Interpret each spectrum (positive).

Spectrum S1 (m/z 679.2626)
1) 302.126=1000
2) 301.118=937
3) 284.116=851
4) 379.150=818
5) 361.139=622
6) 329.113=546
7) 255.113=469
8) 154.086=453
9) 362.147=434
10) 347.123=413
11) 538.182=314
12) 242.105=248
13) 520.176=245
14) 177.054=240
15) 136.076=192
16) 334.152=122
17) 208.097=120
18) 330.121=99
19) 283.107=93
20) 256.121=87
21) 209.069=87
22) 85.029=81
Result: Best ion formula, uncertain: C33H43O15+. Another ion of the same compound would help confirm this. Much of the strong signal is not assigned to this ion. It comes off at 293 s.

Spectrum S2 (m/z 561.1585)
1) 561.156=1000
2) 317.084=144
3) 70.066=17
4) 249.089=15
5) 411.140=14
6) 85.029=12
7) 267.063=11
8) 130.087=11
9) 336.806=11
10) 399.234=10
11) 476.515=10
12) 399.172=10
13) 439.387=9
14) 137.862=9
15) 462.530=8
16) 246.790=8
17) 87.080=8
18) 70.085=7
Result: Low-mass fragments fit 85.029 C4H5O2+, 70.066 C4H8N+. It comes off at 295 s.

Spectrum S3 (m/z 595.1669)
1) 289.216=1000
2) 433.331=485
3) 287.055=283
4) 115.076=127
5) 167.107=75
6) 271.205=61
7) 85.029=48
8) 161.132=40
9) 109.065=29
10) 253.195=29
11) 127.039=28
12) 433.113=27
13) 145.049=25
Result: The ion is C27H31O15+. It comes off at 294 s.

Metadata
Sample origin: Acmispon argophyllus
MS platform: Orbitrap Fusion
Setting: botanical garden, adult live plants
Project: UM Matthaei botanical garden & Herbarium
